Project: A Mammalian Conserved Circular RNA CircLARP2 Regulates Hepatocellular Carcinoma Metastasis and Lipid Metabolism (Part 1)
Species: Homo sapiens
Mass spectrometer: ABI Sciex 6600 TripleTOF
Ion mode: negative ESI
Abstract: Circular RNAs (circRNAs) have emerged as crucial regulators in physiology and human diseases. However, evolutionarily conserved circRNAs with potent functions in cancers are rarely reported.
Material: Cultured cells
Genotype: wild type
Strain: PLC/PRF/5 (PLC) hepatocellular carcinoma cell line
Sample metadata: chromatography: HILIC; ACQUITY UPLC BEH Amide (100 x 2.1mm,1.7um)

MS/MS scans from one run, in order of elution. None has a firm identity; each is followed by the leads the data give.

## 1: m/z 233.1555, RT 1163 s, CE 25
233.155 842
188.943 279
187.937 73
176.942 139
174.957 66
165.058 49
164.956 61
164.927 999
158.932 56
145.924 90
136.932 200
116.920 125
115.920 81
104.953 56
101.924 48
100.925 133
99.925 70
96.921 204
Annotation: Likely inorganic or metal-containing ion. The spectrum may be mixed.

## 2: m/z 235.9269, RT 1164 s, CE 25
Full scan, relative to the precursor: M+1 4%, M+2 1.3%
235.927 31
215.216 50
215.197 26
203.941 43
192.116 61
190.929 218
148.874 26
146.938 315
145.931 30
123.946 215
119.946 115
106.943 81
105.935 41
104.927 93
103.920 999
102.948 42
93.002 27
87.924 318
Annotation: Likely inorganic or metal-containing ion.

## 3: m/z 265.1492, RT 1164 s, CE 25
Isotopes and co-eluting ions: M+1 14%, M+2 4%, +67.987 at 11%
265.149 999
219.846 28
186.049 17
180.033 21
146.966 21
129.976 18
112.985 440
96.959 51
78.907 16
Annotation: Likely inorganic or metal-containing ion.

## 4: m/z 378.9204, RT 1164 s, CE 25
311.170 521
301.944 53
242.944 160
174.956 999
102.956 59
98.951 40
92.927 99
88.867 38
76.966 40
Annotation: Likely inorganic or metal-containing ion. The spectrum may be mixed.

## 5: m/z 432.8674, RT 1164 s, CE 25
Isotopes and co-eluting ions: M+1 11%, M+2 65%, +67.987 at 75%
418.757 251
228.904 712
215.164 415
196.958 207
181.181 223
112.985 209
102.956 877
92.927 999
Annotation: Likely inorganic or metal-containing ion.

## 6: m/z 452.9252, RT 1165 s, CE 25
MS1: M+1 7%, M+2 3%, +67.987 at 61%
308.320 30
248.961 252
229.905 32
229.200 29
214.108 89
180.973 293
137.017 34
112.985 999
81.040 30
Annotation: Likely inorganic or metal-containing ion.

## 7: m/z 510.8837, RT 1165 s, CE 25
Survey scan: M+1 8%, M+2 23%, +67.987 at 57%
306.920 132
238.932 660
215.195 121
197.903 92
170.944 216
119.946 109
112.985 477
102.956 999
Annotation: Likely inorganic or metal-containing ion.

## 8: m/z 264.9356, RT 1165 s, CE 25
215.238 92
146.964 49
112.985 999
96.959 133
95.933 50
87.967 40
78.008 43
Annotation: Likely inorganic or metal-containing ion. A better scan would help confirm this. The spectrum may be mixed.

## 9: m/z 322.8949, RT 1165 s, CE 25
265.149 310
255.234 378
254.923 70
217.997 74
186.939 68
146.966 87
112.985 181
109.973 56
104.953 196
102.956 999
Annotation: Likely inorganic or metal-containing ion. The spectrum may be mixed.

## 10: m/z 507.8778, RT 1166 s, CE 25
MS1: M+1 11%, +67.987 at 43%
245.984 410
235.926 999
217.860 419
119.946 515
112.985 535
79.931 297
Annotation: Likely inorganic or metal-containing ion.

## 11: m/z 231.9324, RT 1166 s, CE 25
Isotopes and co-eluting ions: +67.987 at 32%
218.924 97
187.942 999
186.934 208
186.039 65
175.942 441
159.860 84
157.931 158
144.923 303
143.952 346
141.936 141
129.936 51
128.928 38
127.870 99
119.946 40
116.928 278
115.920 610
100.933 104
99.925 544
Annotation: Likely inorganic or metal-containing ion.

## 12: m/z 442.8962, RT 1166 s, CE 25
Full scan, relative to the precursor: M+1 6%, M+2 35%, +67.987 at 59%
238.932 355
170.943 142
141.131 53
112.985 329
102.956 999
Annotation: Likely inorganic or metal-containing ion.

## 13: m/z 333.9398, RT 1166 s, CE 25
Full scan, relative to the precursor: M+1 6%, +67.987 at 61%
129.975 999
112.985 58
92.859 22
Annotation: Likely inorganic or metal-containing ion. A better scan would help confirm this.

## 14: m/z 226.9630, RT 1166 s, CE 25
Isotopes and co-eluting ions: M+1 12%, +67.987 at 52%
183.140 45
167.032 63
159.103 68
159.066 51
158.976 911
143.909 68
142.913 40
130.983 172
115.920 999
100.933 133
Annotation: Likely inorganic or metal-containing ion.

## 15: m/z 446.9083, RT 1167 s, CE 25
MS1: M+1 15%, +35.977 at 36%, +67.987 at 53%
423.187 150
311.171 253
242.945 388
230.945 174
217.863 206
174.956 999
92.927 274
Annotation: Likely inorganic or metal-containing ion.

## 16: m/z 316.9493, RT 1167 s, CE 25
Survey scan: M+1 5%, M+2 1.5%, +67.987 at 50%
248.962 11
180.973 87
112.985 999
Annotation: Reads as salt cluster ion (C5HO6F6Na2-).

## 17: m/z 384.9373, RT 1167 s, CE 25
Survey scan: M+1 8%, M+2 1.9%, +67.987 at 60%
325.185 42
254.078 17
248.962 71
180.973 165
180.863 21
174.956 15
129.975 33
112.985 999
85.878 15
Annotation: Reads as salt cluster ion (C6O6F9Na2-).

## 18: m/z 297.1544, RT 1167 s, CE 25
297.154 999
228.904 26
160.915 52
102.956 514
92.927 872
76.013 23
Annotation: Likely inorganic or metal-containing ion. The spectrum may be mixed.

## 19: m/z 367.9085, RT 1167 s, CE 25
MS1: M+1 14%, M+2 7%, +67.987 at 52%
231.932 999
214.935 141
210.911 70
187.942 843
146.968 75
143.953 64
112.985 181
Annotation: Likely inorganic or metal-containing ion.

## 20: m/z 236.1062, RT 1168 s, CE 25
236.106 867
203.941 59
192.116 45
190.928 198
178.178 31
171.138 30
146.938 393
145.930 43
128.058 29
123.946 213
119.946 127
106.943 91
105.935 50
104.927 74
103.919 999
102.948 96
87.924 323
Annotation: Likely inorganic or metal-containing ion. The spectrum may be mixed.

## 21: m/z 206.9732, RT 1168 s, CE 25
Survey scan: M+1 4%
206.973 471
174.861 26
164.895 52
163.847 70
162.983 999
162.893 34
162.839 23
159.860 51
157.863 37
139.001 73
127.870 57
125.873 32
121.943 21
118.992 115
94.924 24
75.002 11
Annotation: Likely inorganic or metal-containing ion.

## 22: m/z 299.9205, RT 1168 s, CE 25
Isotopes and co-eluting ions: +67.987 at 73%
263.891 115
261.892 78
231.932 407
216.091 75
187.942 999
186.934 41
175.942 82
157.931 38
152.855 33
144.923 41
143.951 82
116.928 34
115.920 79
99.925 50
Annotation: Likely inorganic or metal-containing ion.

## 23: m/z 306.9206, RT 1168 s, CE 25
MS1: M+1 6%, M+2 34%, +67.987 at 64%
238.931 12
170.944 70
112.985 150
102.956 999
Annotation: Likely inorganic or metal-containing ion.

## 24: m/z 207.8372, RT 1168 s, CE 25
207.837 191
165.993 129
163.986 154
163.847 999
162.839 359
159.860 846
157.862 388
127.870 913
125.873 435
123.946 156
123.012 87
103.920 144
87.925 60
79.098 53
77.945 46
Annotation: Likely inorganic or metal-containing ion.

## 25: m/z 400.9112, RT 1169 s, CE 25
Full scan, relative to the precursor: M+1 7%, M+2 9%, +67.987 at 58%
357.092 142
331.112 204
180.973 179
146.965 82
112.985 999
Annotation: Likely inorganic or metal-containing ion.
